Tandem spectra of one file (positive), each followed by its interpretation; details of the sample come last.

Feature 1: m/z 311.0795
s > 30 %: 311.079 [C12H15N4O4S+ precursor],156.076 [C6H10N3O2+],156.011 [C6H6NO2S+] | m 5–30 %: 108.044 [C6H6NO+],259.168,245.103 [C12H13N4O2+],133.101 [C10H13+],248.200,276.195,213.163,241.158,121.101 [C9H13+],218.023 [C6H8N3O4S+],231.174,258.185,135.116 [C10H15+],81.070 [C6H9+],131.085 [C10H11+],95.086 [C7H11+],215.179,161.096 | w ≤ 5 %: 145.101,175.111,107.085 [C8H11+],223.148,147.116,93.070 [C7H9+],109.101 [C8H13+],233.189,277.179,119.085 [C9H11+],199.148,157.101,230.079,155.068,91.054 [C7H7+]
Annotation: Likely Sulfadimethoxine, COc1cc(NS(=O)(=O)c2ccc(N)cc2)nc(OC)n1 or a close isomer (C12H14N4O4S, [M+H]+). Likely class: Benzene and substituted derivatives. Confidence 0.87. Observed at 3.0 min.
Possible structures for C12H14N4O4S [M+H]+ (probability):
Sulfadimethoxine, COc1cc(NS(=O)(=O)c2ccc(N)cc2)nc(OC)n1, p=45%
sulphamoprine, COc1cc(OC)nc(NS(=O)(=O)c2ccc(N)cc2)n1, p=13%
Sulfadoxine, COc1ncnc(NS(=O)(=O)c2ccc(N)cc2)c1OC, p=7%
none of these, p=35%

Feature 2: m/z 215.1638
s > 30 %: 95.085 [C7H11+],215.164 [C12H23O3+ precursor],161.132 [C12H17+],81.070 [C6H9+],109.101 [C8H13+],151.148 [C11H19+],121.101 [C9H13+] | m 5–30 %: 83.085 [C6H11+],133.101 [C10H13+],119.085 [C9H11+],97.065 [C6H9O+],93.070 [C7H9+],176.938,204.932,179.143 [C12H19O+],97.101 [C7H13+],84.960,137.132 [C10H17+],105.070 [C8H9+],123.080 | w ≤ 5 %: 85.064 [C5H9O+],132.903,149.940,118.066,158.026,96.108
Annotation: C12H23O3+; most likely C12H22O3 as [M+H]+. No structure assigned. Confidence 0.87. Observed at 3.8 min.

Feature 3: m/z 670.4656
s > 30 %: 119.085 [C9H11+] | m 5–30 %: 211.205 [C14H27O+],357.263 [C20H37O5+],135.080 [C9H11O+],95.085 [C7H11+],111.044 [C6H7O2+],109.101 [C8H13+],491.336 [C29H47O6+],129.054 [C6H9O3+],85.101 [C6H13+],111.117 [C8H15+],473.324 [C29H45O5+],123.116 [C9H15+],81.070 [C6H9+] | w ≤ 5 %: 83.086 [C6H11+]
Annotation: Best ion formula, uncertain: C40H64NO7+. A better scan would help confirm this. Confidence 0.72. Observed at 7.4 min.

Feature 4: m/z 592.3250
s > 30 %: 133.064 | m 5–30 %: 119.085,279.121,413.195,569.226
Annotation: Candidate ion formulas, none certain: C35H46NO7+ (score 0.65, explains 74%). Assuming C35H46NO7+: peaks explained: 413.195 C24H29O6+, 279.121 C15H19O5+, 133.064 C9H9O+, 119.085 C9H11+. Observed at 5.9 min.

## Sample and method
Organism or sample type: Homo sapiens
Acquired on: Q Exactive
Sample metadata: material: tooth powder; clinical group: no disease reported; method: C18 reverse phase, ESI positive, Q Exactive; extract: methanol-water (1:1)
Study: phase2 1000 teeth
